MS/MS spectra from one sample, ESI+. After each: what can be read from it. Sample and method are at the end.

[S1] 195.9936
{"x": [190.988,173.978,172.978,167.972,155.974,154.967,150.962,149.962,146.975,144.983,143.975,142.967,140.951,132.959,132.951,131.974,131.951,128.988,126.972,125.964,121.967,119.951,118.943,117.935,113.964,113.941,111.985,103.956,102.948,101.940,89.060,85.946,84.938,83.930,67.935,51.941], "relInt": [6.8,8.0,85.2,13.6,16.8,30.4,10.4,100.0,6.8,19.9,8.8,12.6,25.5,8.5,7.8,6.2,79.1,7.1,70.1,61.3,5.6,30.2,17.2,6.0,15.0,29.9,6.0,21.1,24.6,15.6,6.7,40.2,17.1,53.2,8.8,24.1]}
Reads as inorganic or metal-containing ion. RT 8.3 min.

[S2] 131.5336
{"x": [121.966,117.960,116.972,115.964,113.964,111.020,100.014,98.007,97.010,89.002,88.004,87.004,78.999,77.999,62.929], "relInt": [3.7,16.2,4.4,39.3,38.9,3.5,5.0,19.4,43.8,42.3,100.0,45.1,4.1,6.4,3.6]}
Reads as inorganic or metal-containing ion. A better scan would help confirm this. RT 8.3 min.

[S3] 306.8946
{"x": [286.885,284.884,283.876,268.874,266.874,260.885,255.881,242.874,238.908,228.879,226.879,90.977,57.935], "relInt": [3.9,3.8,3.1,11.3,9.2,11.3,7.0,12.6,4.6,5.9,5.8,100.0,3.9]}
Reads as inorganic or metal-containing ion. RT 8.2 min.

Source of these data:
Instrument: Q Exactive
Method: C18 positive mode DDA Q Exactive
Run type: blank
Title: Maternal Infant Mouse Antibiotics
Repository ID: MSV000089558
